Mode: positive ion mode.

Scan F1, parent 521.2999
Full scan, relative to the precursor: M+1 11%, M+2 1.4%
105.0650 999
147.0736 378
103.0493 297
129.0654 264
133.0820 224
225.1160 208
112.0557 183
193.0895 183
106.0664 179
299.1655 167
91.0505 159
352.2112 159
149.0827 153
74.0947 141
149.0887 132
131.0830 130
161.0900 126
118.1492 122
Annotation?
Likely multiply charged ion. Another ion of the same compound would help confirm this. It comes off at 19.9 min. CE 15.

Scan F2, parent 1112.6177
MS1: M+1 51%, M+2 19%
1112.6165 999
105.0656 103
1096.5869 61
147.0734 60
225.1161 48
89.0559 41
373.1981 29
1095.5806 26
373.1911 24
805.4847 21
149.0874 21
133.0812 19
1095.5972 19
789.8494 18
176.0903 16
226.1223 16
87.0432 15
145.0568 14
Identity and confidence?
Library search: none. No confident formula. Losses from the precursor: NH3 to 1095.5972, NH3 to 1095.5806. It comes off at 19.8 min. CE 15.

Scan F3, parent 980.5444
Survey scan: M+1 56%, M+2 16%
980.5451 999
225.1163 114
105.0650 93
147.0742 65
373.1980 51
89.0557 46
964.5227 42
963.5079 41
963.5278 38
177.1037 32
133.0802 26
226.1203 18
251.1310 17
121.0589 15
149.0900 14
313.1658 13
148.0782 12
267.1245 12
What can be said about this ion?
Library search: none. No confident formula. Losses from the precursor: NH3 to 963.5079. It comes off at 19.7 min. CE 15.

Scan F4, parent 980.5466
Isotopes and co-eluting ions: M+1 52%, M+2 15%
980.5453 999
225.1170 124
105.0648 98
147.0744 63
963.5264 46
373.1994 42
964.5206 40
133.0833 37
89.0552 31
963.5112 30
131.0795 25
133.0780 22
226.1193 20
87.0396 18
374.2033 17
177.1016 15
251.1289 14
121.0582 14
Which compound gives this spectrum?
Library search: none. No confident formula. Losses from the precursor: NH3 to 963.5264, NH3 to 963.5112. It comes off at 19.9 min. CE 15.

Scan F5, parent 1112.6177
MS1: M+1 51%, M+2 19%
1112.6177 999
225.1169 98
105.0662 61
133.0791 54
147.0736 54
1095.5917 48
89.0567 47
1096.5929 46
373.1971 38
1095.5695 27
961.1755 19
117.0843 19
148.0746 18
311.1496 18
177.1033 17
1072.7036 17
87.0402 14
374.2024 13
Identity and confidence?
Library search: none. No confident formula. Losses from the precursor: NH3 to 1095.5917. It comes off at 19.8 min. CE 15.

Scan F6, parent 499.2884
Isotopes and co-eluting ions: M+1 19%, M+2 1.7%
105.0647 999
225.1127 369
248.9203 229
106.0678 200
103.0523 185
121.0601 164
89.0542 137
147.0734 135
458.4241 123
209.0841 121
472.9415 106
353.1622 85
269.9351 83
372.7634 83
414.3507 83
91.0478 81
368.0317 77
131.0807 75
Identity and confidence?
Likely multiply charged ion. Another ion of the same compound would help confirm this. It comes off at 19.7 min. CE 15.

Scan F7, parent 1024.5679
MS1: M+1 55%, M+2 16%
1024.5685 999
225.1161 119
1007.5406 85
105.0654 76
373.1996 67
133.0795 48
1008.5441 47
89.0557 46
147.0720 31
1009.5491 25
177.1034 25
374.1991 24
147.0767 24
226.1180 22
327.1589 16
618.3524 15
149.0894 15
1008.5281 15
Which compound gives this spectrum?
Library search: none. No confident formula. Losses from the precursor: NH3 to 1007.5406. It comes off at 19.9 min. CE 15.

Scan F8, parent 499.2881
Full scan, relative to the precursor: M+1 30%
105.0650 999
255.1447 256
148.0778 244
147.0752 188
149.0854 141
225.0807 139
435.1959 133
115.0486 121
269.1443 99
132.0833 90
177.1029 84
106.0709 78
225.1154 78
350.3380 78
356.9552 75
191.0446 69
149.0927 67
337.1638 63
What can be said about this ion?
Likely multiply charged ion. Another ion of the same compound would help confirm this. It comes off at 19.9 min. CE 15.

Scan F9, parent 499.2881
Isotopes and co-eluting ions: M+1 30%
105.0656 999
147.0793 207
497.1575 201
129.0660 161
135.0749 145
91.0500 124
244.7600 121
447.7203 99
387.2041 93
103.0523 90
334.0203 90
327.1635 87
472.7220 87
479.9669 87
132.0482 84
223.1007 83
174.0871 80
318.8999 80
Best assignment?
Likely multiply charged ion. Another ion of the same compound would help confirm this. It comes off at 19.9 min. CE 15.

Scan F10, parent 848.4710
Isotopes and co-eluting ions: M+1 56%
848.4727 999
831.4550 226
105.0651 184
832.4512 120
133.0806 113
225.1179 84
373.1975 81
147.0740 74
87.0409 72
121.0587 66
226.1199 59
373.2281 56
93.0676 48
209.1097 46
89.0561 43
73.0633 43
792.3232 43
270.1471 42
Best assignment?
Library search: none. No confident formula. It comes off at 19.7 min. CE 15.

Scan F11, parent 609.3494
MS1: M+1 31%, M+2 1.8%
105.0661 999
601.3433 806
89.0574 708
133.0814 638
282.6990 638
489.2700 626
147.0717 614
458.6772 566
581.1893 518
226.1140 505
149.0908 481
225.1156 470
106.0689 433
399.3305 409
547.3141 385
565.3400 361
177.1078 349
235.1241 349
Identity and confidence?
Likely multiply charged ion. Another ion of the same compound would help confirm this. It comes off at 19.8 min. CE 15.

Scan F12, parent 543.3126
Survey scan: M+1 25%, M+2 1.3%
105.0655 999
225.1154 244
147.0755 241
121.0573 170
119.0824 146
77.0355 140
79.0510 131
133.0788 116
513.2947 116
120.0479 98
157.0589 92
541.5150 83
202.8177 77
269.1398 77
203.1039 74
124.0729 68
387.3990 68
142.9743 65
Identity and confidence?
Likely multiply charged ion. Another ion of the same compound would help confirm this. It comes off at 19.9 min. CE 15.

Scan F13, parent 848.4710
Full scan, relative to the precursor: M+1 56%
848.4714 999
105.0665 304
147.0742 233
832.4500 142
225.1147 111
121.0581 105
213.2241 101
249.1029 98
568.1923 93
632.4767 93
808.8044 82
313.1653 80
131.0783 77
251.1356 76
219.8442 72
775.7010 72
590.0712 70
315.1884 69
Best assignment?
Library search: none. No confident formula. It comes off at 19.7 min. CE 15.

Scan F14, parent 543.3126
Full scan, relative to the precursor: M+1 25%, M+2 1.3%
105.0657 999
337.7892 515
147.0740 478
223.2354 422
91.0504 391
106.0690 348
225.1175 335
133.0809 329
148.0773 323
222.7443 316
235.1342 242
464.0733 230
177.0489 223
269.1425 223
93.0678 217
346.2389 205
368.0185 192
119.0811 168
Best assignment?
Likely multiply charged ion. Another ion of the same compound would help confirm this. It comes off at 19.8 min. CE 15.

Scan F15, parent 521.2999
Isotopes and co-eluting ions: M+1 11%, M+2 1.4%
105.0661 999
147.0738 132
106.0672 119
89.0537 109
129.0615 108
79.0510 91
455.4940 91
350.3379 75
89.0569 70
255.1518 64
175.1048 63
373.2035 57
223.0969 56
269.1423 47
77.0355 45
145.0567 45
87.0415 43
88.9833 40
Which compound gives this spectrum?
Likely multiply charged ion. Another ion of the same compound would help confirm this. It comes off at 19.8 min. CE 15.

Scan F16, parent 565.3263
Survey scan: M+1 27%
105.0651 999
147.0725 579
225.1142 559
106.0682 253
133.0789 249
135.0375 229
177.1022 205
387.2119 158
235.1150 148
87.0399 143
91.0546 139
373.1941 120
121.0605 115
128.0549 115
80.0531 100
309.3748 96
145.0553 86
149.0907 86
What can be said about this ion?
Likely multiply charged ion. Another ion of the same compound would help confirm this. It comes off at 19.8 min. CE 15.

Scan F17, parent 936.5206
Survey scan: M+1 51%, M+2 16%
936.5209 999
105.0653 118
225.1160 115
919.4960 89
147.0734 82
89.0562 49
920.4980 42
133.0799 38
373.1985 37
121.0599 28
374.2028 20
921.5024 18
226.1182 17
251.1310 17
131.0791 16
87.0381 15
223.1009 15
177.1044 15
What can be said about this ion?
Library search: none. No confident formula. Losses from the precursor: NH3 to 919.4960. It comes off at 19.7 min. CE 15.

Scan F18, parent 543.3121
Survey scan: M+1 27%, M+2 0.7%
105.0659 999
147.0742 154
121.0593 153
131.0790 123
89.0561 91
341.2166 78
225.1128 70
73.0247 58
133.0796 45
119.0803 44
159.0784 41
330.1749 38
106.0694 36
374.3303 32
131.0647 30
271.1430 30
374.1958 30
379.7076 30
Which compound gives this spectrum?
Likely multiply charged ion. Another ion of the same compound would help confirm this. It comes off at 19.7 min. CE 15.

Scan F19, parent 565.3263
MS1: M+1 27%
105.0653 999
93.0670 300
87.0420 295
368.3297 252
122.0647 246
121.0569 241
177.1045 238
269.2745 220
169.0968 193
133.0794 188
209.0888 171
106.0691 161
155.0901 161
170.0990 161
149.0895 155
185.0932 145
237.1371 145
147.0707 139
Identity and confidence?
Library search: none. No confident formula. It comes off at 19.8 min. CE 15.

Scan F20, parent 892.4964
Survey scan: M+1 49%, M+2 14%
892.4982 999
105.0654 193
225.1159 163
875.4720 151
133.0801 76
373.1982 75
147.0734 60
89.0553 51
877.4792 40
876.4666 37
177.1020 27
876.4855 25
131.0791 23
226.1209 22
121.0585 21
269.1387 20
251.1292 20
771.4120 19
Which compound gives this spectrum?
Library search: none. No confident formula. Losses from the precursor: NH3 to 875.4720. It comes off at 19.7 min. CE 15.

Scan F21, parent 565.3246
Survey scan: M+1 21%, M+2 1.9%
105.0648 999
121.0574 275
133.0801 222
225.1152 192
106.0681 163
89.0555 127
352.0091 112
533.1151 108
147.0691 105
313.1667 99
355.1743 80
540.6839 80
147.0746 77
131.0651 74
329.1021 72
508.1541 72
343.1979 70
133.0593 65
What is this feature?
Likely multiply charged ion. Another ion of the same compound would help confirm this. It comes off at 19.6 min. CE 15.

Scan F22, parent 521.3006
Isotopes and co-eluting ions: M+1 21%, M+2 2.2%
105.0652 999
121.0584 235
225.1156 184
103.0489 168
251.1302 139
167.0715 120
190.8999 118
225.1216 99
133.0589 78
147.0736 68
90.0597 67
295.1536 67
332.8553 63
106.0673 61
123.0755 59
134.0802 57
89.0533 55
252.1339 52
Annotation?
Likely multiply charged ion. Another ion of the same compound would help confirm this. It comes off at 19.7 min. CE 15.

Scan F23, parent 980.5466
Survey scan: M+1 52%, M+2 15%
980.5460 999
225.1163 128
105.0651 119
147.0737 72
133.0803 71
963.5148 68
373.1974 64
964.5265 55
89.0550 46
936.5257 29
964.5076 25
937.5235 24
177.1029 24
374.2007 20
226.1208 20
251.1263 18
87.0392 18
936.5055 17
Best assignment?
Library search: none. No confident formula. Losses from the precursor: NH3 to 963.5148. It comes off at 19.9 min. CE 15.

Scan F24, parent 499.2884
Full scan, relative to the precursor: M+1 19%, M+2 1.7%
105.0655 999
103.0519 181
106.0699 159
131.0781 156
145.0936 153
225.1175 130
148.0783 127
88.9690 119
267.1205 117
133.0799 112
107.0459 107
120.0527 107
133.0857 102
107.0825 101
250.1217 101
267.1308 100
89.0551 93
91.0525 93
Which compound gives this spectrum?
Likely multiply charged ion. Another ion of the same compound would help confirm this. It comes off at 19.7 min. CE 15.

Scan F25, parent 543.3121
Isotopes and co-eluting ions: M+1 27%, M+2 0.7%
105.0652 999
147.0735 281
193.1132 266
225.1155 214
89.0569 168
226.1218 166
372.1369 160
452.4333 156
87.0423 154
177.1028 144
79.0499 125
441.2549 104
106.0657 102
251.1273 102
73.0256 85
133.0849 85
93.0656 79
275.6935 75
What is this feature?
Likely multiply charged ion. Another ion of the same compound would help confirm this. It comes off at 19.6 min. CE 15.

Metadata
MS platform: Waters SYNAPT G2-S
